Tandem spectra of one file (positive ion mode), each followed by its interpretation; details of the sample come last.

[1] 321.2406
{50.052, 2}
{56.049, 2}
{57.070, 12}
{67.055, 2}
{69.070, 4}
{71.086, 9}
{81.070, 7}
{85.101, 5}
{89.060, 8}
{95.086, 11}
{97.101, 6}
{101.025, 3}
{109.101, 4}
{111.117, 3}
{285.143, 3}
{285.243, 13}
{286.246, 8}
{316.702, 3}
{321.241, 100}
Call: Ion C18H34NaO3+, likely [M+Na]+ of C18H34O3; structure open. Likely class: Fatty Acyls. Another ion of the same compound would help confirm this. Observed at 5.9 min.
Peak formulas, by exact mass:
  m/z 321.241 C18H34NaO3+ (precursor)
  m/z 285.243 C17H33O3+ (CHNa lost)
  m/z 111.117 C8H15+
  m/z 109.101 C8H13+
  m/z 97.101 C7H13+
  m/z 95.086 C7H11+
  m/z 85.101 C6H13+
  m/z 81.070 C6H9+
  m/z 71.086 C5H11+
  m/z 69.070 C5H9+
  m/z 67.055 C5H7+
  m/z 57.070 C4H9+

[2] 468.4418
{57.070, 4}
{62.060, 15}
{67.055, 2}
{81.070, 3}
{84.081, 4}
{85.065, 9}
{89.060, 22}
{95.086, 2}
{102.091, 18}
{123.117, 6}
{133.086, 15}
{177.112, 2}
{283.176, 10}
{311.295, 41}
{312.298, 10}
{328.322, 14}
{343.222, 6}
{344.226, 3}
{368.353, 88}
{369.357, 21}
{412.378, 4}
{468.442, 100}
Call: Tentatively CCCCCCCCCCCCCCCCCC(=O)OCCN1C(C)(C)CC(O)CC1(C)C or a related isomer (C29H57NO3, [M+H]+). Observed at 5.9 min.
Structure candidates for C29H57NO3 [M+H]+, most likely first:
  CCCCCCCCCCCCCCCCCC(=O)OCCN1C(C)(C)CC(O)CC1(C)C, p=70%
  something else, p=30%
Peak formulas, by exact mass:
  m/z 468.442 C29H58NO3+ (precursor)
  m/z 412.378 C25H50NO3+ (C4H8 lost)
  m/z 368.353 C23H46NO2+
  m/z 328.322 C20H42NO2+
  m/z 311.295 C20H39O2+
  m/z 123.117 C9H15+
  m/z 102.091 C5H12NO+
  m/z 85.065 C5H9O+
  m/z 84.081 C5H10N+
  m/z 62.060 C2H8NO+
  m/z 57.070 C4H9+

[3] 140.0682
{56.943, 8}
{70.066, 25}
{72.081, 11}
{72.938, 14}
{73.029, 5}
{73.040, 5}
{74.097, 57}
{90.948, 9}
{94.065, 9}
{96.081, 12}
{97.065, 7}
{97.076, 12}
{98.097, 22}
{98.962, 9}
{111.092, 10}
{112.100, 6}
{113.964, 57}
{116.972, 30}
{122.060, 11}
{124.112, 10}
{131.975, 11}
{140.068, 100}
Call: Fragments with one fitting formula: 73.040 C2H5N2O+, 73.029 C3H5O2+, 72.081 C4H10N+, 70.066 C4H8N+. Observed at 6.0 min.

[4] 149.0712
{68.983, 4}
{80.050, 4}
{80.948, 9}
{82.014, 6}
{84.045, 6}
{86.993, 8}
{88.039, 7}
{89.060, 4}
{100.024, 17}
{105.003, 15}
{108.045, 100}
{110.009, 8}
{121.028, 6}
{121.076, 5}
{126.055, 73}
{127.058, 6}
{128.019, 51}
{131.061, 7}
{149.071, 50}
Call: Ion formula C8H9N2O+; adduct and structure open. Observed at 6.0 min.

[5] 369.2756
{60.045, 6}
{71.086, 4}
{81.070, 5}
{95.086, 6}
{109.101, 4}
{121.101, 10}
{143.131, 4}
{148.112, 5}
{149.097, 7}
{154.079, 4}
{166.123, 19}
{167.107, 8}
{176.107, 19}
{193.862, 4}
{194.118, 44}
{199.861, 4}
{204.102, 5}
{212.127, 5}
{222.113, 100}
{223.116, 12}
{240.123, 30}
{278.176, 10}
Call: Best ion formula, uncertain: C20H37N2O4+. Some main peaks are unassigned, so the spectrum may be mixed. Observed at 5.9 min.

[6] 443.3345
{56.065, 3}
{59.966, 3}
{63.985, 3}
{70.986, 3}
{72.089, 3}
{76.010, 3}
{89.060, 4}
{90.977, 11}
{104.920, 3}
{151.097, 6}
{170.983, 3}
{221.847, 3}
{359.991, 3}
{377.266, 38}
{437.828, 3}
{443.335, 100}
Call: Fragments with one fitting formula: 151.097 C6H15O4+, 89.060 C4H9O2+. Observed at 6.1 min.

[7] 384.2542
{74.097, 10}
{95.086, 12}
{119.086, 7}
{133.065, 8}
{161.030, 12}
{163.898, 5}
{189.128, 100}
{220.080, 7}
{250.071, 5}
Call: Ion C24H34NO3+, likely [M+NH4]+ of C24H30O3; structure open. Observed at 6.0 min.
Peak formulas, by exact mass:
  m/z 189.128 C13H17O+
  m/z 133.065 C9H9O+
  m/z 119.086 C9H11+
  m/z 95.086 C7H11+

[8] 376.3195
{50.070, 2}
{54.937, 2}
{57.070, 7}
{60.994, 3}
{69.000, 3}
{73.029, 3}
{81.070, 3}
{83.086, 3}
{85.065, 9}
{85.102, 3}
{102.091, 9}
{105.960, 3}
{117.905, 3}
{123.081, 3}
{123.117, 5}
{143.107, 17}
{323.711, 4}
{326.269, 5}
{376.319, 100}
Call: Fragments with one fitting formula: 143.107 C8H15O2+, 123.117 C9H15+, 123.081 C8H11O+, 102.091 C5H12NO+, 85.102 C6H13+, 85.065 C5H9O+, 83.086 C6H11+, 81.070 C6H9+, 73.029 C3H5O2+, 57.070 C4H9+. Observed at 6.0 min.

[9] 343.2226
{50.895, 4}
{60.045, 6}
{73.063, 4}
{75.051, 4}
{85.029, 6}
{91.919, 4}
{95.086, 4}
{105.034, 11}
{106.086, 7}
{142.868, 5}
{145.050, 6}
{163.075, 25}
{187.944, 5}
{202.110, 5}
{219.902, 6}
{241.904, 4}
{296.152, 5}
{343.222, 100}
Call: Fragments with one fitting formula: 145.050 C6H9O4+, 106.086 C4H12NO2+, 95.086 C7H11+, 85.029 C4H5O2+, 60.045 C2H6NO+. Ranked ion formulas (unconfirmed): C17H31N2O5+ (score 0.12, explains 49%). Observed at 5.9 min.

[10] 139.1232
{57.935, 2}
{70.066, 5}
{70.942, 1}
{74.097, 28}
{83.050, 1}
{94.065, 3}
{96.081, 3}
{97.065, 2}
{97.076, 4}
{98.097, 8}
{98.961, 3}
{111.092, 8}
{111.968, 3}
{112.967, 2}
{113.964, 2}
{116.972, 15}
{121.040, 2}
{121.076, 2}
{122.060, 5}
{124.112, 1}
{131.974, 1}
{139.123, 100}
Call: Best ion formula, uncertain: C8H15N2+. Observed at 6.0 min.
Peak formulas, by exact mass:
  m/z 139.123 C8H15N2+ (precursor)
  m/z 111.092 C6H11N2+ (C2H4 lost)
  m/z 98.097 C6H12N+ (C2H3N lost)
  m/z 97.076 C5H9N2+ (C3H6 lost)
  m/z 96.081 C6H10N+ (C2H5N lost)
  m/z 94.065 C6H8N+ (C2H7N lost)
  m/z 74.097 C4H12N+ (C4H3N lost)
  m/z 70.066 C4H8N+ (C4H7N lost)

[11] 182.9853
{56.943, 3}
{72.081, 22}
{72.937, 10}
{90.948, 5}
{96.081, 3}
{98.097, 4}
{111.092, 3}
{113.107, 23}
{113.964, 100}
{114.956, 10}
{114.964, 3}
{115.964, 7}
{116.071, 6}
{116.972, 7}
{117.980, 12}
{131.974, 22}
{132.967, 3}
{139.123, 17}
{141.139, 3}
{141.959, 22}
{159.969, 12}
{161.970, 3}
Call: Likely inorganic or metal-containing ion. Observed at 5.9 min.

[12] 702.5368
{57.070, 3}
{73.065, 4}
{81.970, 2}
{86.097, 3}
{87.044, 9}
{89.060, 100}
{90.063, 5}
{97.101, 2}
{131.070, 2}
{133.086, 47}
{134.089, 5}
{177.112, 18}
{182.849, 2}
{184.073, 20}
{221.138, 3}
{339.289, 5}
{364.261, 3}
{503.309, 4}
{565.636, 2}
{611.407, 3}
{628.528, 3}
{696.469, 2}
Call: Ion C35H76NO12+, likely [M+NH4]+ of C35H72O12; structure open. Likely class: Organooxygen compounds. Observed at 5.9 min.
Structure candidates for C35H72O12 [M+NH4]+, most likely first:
  CCCCCCCCCCCCCOCCOCCOCCOCCOCCOCCOCCOCCOCCOCCOCCO, p=46%
  CC(C)CCCCCCCCCCOCCOCCOCCOCCOCCOCCOCCOCCOCCOCCOCCO, p=4%
  something else, p=50%
Peak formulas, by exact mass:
  m/z 339.289 C21H39O3+
  m/z 184.073 C9H12O4+•
  m/z 177.112 C8H17O4+
  m/z 133.086 C6H13O3+
  m/z 89.060 C4H9O2+
  m/z 87.044 C4H7O2+

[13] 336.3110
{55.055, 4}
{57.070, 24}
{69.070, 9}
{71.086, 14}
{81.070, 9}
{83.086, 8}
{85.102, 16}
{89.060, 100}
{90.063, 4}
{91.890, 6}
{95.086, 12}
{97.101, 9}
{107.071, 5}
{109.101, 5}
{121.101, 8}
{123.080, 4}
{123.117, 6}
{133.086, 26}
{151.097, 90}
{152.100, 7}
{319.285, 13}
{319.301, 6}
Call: Likely Triethylene Glycol Monododecyl Ether, CCCCCCCCCCCCOCCOCCOCCO or a close isomer (C18H38O4, [M+NH4]+). Likely class: Organooxygen compounds. Observed at 5.9 min.
Structure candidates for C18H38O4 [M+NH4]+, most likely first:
  Triethylene Glycol Monododecyl Ether, CCCCCCCCCCCCOCCOCCOCCO, p=77%
  2-[2-[2-(10-methylundecoxy)ethoxy]ethoxy]ethanol, CC(C)CCCCCCCCCOCCOCCOCCO, p=3%
  something else, p=20%
Peak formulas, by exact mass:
  m/z 319.285 C18H39O4+ (NH3 lost)
  m/z 151.097 C6H15O4+
  m/z 123.117 C9H15+
  m/z 123.080 C8H11O+
  m/z 121.101 C9H13+
  m/z 109.101 C8H13+
  m/z 107.071 C4H11O3+
  m/z 97.101 C7H13+
  m/z 95.086 C7H11+
  m/z 85.102 C6H13+
  m/z 83.086 C6H11+
  m/z 81.070 C6H9+
  m/z 71.086 C5H11+
  m/z 69.070 C5H9+
  m/z 57.070 C4H9+
  m/z 55.055 C4H7+

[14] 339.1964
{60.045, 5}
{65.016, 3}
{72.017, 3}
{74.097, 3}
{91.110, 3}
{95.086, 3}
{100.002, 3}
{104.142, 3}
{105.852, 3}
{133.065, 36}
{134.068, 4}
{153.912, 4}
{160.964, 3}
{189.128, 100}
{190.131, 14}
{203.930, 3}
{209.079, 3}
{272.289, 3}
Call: Ranked ion formulas (unconfirmed): C22H27O3+ (score 0.35, explains 38%). Observed at 6.1 min.

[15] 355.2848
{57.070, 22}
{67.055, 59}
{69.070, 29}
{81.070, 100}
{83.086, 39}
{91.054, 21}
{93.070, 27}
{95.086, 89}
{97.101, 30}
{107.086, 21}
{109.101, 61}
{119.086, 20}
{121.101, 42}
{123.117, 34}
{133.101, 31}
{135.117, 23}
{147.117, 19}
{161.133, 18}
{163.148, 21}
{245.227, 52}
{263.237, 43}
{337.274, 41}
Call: Ion C21H39O4+, likely [M+H]+ of C21H38O4; structure open. Observed at 6.0 min.
Peak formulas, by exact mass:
  m/z 337.274 C21H37O3+ (H2O lost)
  m/z 263.237 C18H31O+ (C3H8O3 lost)
  m/z 245.227 C18H29+
  m/z 163.148 C12H19+
  m/z 161.133 C12H17+
  m/z 147.117 C11H15+
  m/z 135.117 C10H15+
  m/z 133.101 C10H13+
  m/z 123.117 C9H15+
  m/z 121.101 C9H13+
  m/z 119.086 C9H11+
  m/z 109.101 C8H13+
  m/z 107.086 C8H11+
  m/z 97.101 C7H13+
  m/z 95.086 C7H11+
  m/z 93.070 C7H9+
  m/z 91.054 C7H7+
  m/z 83.086 C6H11+
  m/z 81.070 C6H9+
  m/z 69.070 C5H9+
  m/z 67.055 C5H7+
  m/z 57.070 C4H9+

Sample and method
Organism or sample type: Homo sapiens
Mass spectrometer: Q Exactive
Material: human milk
Tags: Human milk, Breastmilk
